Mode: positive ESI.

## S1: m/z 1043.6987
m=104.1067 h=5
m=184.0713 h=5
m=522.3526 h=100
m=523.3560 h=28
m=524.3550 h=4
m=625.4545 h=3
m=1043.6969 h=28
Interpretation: The ion is C52H105N2O14P2+. Much of the strong signal is not assigned to this ion. Elutes at 409 s.

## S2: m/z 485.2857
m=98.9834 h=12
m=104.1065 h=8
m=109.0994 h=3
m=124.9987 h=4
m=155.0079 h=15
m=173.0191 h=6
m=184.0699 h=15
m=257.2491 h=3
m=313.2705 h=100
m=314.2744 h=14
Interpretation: The ion is C22H46O9P+. A better scan would help confirm this. Elutes at 412 s.

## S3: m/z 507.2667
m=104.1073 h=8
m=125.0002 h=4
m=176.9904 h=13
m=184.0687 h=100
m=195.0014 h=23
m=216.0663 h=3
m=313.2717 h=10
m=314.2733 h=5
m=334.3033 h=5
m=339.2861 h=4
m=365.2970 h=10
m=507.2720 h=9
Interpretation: Best ion formula, uncertain: C22H45NaO9P+. Class: Glycerophospholipids. Estimated probability 0.81. Elutes at 413 s.
Assigned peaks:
- 507.2720 C22H45NaO9P+ (precursor)
- 313.2717 C19H37O3+
- 195.0014 C3H9NaO6P+
- 176.9904 C3H7NaO5P+

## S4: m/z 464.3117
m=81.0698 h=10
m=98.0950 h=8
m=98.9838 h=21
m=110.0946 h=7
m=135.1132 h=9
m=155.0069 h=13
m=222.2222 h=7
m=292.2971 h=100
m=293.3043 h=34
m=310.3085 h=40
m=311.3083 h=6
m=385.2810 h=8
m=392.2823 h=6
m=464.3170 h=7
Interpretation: A weak lead: LPE O-18:2, C23H46NO6P, [M+H]+. A better scan would help confirm this. Estimated probability 0.67. Elutes at 415 s.
Assigned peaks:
- 310.3085 C20H40NO+
- 292.2971 C20H38N+
- 98.9838 H4O4P+
- 98.0950 C6H12N+
- 81.0698 C6H9+

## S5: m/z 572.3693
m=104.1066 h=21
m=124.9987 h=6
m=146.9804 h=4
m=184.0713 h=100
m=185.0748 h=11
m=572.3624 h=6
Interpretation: A weak lead: LPC 22:4, C30H54NO7P, [M+H]+. Estimated probability 0.52. Elutes at 416 s.
Assigned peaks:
- 572.3624 C30H55NO7P+ (precursor)
- 184.0713 C9H12O4+•
- 124.9987 C2H6O4P+
- 104.1066 C5H14NO+

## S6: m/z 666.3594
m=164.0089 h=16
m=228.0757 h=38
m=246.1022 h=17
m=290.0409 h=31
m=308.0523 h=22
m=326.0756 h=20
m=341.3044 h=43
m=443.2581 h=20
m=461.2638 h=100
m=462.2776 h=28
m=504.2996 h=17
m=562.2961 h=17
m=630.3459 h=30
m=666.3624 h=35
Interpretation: Best ion formula, uncertain: C29H58NNaO12P+. A better scan would help confirm this. Estimated probability 0.75. Elutes at 419 s.
Assigned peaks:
- 666.3624 C29H58NNaO12P+ (precursor)
- 461.2638 C23H42O7P+
- 443.2581 C21H40NaO8+
- 341.3044 C21H41O3+
- 228.0757 C8H16NNaO3P+

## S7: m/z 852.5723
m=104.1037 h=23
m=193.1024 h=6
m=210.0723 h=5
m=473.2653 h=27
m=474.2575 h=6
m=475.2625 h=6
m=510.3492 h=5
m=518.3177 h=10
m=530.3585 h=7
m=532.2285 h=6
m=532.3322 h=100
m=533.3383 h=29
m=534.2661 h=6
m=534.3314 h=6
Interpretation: Best ion formula, uncertain: C47H83NO10P+. Estimated probability 0.57. Elutes at 421 s.
Assigned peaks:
- 534.3314 C30H49NO5P+
- 532.2285 C24H39NO10P+
- 530.3585 C28H53NO6P+
- 475.2625 C20H44O10P+
- 474.2575 C23H41NO7P+
- 473.2653 C24H42O7P+

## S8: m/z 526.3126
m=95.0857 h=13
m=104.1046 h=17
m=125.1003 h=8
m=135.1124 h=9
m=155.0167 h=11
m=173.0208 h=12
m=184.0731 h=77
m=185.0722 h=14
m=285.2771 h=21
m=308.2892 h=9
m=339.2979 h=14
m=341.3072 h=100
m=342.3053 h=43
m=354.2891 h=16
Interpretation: Best ion formula, uncertain: C24H49NO9P+. Elutes at 424 s.

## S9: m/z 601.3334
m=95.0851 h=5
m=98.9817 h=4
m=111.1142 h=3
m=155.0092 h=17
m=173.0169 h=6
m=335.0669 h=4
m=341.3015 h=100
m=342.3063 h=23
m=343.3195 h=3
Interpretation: The ion is C27H54O12P+. Elutes at 425 s.

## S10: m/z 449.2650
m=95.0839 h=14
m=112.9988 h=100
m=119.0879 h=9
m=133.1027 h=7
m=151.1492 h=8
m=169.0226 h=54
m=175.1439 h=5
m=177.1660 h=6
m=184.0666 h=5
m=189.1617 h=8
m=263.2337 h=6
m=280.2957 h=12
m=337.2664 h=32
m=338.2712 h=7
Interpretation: Best ion formula, uncertain: C22H42O7P+. A better scan would help confirm this. Elutes at 425 s.

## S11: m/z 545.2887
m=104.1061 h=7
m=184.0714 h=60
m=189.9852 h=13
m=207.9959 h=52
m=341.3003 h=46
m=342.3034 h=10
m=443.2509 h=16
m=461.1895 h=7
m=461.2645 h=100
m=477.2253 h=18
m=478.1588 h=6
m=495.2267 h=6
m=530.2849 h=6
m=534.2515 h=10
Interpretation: Losses from the precursor: C5H8 to 477.2253. Small ions: 104.1061 C5H14NO+. Elutes at 430 s.

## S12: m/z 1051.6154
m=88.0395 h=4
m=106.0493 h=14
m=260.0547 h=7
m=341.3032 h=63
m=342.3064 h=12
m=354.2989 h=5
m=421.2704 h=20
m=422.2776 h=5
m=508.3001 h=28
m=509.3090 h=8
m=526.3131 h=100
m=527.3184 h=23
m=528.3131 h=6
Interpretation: The ion is C48H97N2O18P2+. Elutes at 430 s.

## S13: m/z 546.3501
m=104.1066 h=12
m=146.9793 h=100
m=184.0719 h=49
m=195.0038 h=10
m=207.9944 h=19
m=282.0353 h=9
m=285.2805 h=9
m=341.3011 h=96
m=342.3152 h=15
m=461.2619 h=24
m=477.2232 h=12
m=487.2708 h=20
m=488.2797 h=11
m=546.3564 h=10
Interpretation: The ion is C26H54NNaO7P+. Elutes at 436 s.

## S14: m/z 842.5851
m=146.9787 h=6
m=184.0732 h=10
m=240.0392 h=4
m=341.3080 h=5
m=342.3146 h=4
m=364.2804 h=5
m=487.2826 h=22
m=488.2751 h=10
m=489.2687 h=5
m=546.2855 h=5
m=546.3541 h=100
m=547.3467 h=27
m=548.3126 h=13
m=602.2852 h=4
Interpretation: Best ion formula, uncertain: C46H85NO10P+. A better scan would help confirm this. Estimated probability 0.74. Elutes at 436 s.
Assigned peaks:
- 546.3541 C28H53NO7P+
- 488.2751 C24H43NO7P+
- 342.3146 C24H40N+
- 184.0732 C5H15NO4P+

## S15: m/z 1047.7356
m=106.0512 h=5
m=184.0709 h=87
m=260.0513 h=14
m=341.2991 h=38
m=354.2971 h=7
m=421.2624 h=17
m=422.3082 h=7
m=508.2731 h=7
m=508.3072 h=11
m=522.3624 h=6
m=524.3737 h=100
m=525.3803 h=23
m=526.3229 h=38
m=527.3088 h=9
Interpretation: Best ion formula, uncertain: C52H109N2O14P2+. Elutes at 436 s.

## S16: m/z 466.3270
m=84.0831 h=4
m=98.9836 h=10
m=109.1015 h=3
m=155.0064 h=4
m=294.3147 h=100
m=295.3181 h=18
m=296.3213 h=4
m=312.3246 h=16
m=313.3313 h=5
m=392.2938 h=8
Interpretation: Likely the lipid LPE O-18:1 (C23H48NO6P, [M+H]+). A better scan would help confirm this. Estimated probability 0.71. Elutes at 446 s.
Assigned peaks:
- 312.3246 C20H42NO+
- 294.3147 C20H40N+
- 98.9836 H4O4P+

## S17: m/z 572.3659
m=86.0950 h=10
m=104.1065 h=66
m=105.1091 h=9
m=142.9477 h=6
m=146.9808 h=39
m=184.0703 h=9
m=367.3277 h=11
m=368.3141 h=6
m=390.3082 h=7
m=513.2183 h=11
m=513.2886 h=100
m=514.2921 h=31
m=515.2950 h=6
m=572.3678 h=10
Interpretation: The ion is C28H56NNaO7P+. A better scan would help confirm this. Elutes at 449 s.

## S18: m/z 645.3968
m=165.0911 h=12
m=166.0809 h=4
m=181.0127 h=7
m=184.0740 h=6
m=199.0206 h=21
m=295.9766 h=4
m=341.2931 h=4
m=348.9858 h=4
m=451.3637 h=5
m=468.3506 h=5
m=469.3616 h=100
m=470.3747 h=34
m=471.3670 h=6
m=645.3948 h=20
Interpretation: Best ion formula, uncertain: C35H58NaO9+. A better scan would help confirm this. Estimated probability 0.66. Elutes at 451 s.
Assigned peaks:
- 645.3948 C35H58NaO9+ (precursor)
- 470.3747 C31H50O3+•
- 469.3616 C29H50NaO3+
- 199.0206 C6H8NaO6+
- 181.0127 C8H5O5+
- 165.0911 C10H13O2+

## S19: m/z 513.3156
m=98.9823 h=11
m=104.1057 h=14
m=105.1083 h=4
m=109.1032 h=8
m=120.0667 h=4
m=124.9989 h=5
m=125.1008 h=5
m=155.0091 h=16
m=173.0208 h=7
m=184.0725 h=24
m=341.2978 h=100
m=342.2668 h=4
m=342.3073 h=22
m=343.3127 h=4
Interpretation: The ion is C24H50O9P+. A better scan would help confirm this. Elutes at 458 s.

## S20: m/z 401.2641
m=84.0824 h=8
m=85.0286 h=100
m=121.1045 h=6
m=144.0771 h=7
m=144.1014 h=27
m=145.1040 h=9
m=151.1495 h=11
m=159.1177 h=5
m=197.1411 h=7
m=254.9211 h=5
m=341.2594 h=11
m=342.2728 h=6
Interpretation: A weak lead: MG 20:4, C23H38O4, [M+Na]+. This ion alone may not settle the call. Estimated probability 0.63. Elutes at 465 s.
Assigned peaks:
- 85.0286 C4H5O2+

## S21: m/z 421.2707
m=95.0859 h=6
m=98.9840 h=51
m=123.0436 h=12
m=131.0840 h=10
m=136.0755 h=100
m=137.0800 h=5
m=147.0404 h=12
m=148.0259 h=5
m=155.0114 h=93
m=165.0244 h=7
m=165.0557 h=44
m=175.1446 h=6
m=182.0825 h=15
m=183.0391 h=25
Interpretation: Small ions: 136.0755 C8H10NO+, 123.0436 C7H7O2+. Elutes at 467 s.

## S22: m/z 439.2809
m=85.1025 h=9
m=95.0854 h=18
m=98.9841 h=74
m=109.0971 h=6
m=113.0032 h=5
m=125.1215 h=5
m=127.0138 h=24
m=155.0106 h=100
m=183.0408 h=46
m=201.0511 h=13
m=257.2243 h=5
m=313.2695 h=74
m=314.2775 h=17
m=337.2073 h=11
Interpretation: The ion is C21H44O7P+. A better scan would help confirm this. Elutes at 467 s.

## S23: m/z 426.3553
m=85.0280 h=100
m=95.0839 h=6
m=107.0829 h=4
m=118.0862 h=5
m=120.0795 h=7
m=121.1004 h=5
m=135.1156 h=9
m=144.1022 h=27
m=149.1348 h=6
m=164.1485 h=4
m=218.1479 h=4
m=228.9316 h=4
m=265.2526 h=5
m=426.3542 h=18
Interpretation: The ion is C25H48NO4+. A better scan would help confirm this. Estimated probability 0.96. Elutes at 472 s.
Assigned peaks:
- 426.3542 C25H48NO4+ (precursor)
- 135.1156 C10H15+
- 121.1004 C9H13+
- 120.0795 C8H10N+
- 118.0862 C5H12NO2+
- 85.0280 C4H5O2+

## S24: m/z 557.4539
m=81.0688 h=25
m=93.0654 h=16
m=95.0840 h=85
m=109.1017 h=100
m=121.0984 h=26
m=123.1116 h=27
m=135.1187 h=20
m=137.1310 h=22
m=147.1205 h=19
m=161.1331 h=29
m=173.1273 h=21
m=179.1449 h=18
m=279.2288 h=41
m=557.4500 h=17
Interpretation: The ion is C36H61O4+. A better scan would help confirm this. Much of the strong signal is not assigned to this ion. Elutes at 474 s.

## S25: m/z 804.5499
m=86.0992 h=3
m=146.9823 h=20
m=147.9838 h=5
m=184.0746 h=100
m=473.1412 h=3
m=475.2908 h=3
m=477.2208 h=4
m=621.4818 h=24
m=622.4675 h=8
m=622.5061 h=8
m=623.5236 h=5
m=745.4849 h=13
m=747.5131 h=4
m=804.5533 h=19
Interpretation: Likely the lipid PC 38:7 (C46H78NO8P, [M+H]+). Estimated probability 0.87. Elutes at 487 s.
Assigned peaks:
- 804.5533 C46H79NO8P+ (precursor)
- 184.0746 C12H10NO+

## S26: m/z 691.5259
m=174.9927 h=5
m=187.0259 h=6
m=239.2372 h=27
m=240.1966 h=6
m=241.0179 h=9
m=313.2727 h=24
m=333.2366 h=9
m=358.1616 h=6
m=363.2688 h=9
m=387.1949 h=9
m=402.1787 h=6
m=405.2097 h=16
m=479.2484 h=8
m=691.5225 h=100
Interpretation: Best ion formula, uncertain: C38H76O8P+. Elutes at 491 s.

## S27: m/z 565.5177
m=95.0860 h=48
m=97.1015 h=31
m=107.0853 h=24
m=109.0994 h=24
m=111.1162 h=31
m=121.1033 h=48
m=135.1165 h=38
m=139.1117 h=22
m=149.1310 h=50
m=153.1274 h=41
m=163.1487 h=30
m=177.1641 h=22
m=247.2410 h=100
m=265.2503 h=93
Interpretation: Best ion formula, uncertain: C36H69O4+. A better scan would help confirm this. Estimated probability 0.87. Elutes at 528 s.
Assigned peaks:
- 265.2503 C18H33O+
- 247.2410 C18H31+
- 153.1274 C10H17O+
- 149.1310 C11H17+
- 139.1117 C9H15O+
- 135.1165 C10H15+
- 111.1162 C8H15+
- 107.0853 C8H11+
- 97.1015 C7H13+

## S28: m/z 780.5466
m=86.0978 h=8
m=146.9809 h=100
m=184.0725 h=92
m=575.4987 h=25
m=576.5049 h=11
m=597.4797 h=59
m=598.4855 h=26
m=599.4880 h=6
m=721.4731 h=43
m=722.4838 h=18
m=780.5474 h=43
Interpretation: Best ion formula, uncertain: C42H80NNaO8P+. Class: Glycerophospholipids. Estimated probability 0.62. Elutes at 561 s.
Assigned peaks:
- 780.5474 C42H80NNaO8P+ (precursor)
- 722.4838 C39H72NaO8P+•
- 721.4731 C39H71NaO8P+ (loss of C3H9N)
- 146.9809 C2H5NaO4P+

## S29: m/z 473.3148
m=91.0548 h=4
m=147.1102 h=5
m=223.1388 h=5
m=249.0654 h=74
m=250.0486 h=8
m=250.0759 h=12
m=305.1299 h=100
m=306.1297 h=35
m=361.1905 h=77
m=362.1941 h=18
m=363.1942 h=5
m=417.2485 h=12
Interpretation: Likely formula C29H45O3P ([M+H]+, ion C29H46O3P+). Elutes at 568 s.

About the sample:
Sample origin: Mus musculus
Mass spectrometer: maXis
Study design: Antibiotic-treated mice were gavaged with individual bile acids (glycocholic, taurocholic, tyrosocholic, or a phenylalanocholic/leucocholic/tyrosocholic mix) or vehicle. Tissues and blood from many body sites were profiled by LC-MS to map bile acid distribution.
Sample metadata: health: healthy; material: duodenum; extract: methanol-water (7:3); treatment: gavage of Glycocholic acid; background: antibiotic treated (ampicillin, vancomycin, neomycin, metronidazole); method: C18 reverse phase, ESI positive, maXis Impact HD
Data set: Antibiotic Mice All Tissue
